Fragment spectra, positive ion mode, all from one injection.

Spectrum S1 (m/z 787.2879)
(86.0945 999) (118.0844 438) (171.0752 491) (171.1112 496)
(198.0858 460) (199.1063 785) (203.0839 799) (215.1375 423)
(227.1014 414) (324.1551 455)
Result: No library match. Formula: undetermined. Low-mass fragments fit 118.0844 C5H12NO2+, 86.0945 C5H12N+. RT = 4.8 min

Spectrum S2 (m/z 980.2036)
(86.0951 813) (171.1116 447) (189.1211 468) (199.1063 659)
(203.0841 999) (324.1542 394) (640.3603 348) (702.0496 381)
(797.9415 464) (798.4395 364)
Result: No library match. Formula: undetermined. Low-mass fragments fit 86.0951 C5H12N+. RT = 4.9 min

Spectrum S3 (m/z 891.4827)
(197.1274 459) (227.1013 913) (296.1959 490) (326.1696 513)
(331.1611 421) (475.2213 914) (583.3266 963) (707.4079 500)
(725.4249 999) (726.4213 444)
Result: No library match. Formula: undetermined. RT = 4.9 min

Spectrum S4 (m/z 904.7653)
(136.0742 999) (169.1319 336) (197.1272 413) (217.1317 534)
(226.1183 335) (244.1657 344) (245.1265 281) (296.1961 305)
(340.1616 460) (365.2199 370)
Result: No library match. Formula: undetermined. RT = 5.0 min

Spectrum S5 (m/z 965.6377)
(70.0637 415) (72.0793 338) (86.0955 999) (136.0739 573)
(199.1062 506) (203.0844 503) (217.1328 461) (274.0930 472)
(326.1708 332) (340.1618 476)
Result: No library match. Formula: undetermined. Low-mass fragments fit 86.0955 C5H12N+, 72.0793 C4H10N+, 70.0637 C4H8N+. RT = 5.0 min

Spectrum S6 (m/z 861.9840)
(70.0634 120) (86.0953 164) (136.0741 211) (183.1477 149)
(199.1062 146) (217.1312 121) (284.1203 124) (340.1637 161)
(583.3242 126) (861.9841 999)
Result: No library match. Formula: undetermined. Low-mass fragments fit 86.0953 C5H12N+, 70.0634 C4H8N+. RT = 5.1 min

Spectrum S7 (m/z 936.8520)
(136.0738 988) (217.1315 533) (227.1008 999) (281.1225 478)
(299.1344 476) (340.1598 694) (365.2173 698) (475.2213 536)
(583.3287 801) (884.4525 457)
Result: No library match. Formula: undetermined. RT = 5.1 min

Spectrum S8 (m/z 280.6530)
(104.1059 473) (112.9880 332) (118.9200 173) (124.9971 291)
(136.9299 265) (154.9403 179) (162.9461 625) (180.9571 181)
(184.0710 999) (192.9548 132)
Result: Reads as inorganic or metal-containing ion. RT = 7.1 min

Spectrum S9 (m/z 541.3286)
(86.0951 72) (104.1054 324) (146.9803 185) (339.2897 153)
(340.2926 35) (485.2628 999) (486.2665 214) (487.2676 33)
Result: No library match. Formula: undetermined. Neutral losses: C4H8 to 485.2628. Low-mass fragments fit 104.1054 C5H14NO+, 86.0951 C5H12N+. RT = 7.2 min

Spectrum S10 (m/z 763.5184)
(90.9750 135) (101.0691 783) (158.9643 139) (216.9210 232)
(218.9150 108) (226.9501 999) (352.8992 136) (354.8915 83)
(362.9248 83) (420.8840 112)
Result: Best ion formula, uncertain: C42H77NaO8P+. Another ion of the same compound would help confirm this. Much of the strong signal is not assigned to this ion. RT = 11.5 min

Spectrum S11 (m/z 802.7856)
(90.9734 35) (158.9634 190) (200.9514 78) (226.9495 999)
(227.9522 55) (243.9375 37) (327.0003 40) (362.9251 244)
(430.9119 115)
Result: Reads as salt cluster ion (C9H13O20Cl2Na11K+). RT = 12.1 min

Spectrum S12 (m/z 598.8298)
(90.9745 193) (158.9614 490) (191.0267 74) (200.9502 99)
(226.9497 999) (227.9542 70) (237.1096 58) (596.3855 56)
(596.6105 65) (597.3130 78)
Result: Reads as inorganic or metal-containing ion. This scan alone may not settle the call. RT = 12.2 min

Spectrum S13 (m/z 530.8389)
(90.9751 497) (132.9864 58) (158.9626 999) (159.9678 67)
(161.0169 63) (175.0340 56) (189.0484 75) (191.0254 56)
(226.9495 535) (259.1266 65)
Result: Reads as salt cluster ion (C5H9O12Cl2Na7K+). RT = 12.5 min

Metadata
Source given for the study: food metagenome
Mass spectrometer: maXis
Preparation in this study: Food powders extracted with ethanol or methanol (10x dilution); C18 reversed-phase UHPLC, Bruker maXis Impact QTOF, positive mode LC-MS/MS.
Sample metadata: method: C18 RP-UHPLC maXis positive; extract: methanol; material: ready-to-use supplementary food
Dataset: Peanut powders and RUSF
Tags: food
